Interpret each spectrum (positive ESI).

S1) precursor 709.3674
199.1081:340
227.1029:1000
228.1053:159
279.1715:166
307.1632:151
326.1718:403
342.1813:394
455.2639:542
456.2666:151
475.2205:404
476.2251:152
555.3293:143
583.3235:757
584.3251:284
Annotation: No confident match or formula. Eluted at 279 s.

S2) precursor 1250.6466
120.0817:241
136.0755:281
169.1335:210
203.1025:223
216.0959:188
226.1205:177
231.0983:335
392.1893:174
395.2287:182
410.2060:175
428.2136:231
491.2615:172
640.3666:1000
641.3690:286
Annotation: Low-mass fragments fit 120.0817 C8H10N+. Often a marker: 120.0817 (phenylalanine immonium); isomers are possible. Eluted at 313 s.

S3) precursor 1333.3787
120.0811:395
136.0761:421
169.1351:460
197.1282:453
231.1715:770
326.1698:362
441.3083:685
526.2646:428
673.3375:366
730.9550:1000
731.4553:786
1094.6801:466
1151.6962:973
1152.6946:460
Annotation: Low-mass fragments fit 169.1351 C9H17N2O+, 120.0811 C8H10N+. Often a marker: 120.0811 (phenylalanine immonium); isomers are possible. Eluted at 315 s.

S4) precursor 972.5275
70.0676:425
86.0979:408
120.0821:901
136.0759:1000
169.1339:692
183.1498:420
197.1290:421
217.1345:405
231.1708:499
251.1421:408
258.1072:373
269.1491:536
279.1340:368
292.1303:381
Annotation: Low-mass fragments fit 120.0821 C8H10N+. Often a marker: 120.0821 (phenylalanine immonium); isomers are possible. Eluted at 315 s.

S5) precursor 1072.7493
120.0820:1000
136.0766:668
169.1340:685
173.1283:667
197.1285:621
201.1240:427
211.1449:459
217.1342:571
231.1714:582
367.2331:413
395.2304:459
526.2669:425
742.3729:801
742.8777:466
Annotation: Low-mass fragments fit 136.0766 C8H10NO+, 120.0820 C8H10N+. Often a marker: 136.0766 (tyrosine immonium), 120.0820 (phenylalanine immonium); isomers are possible. Eluted at 320 s.

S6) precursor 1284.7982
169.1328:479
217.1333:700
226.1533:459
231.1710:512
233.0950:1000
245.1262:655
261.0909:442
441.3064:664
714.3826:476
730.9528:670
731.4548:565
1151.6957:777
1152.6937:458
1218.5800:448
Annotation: Unassigned. Eluted at 323 s.

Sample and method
Source given for the study: food metagenome
Instrument: maXis
Extract: ethanol
Method: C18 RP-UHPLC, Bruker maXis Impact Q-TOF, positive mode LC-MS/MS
Material: food and beverage
Title: Global Foodomics dataset 3500
Tags: food
MassIVE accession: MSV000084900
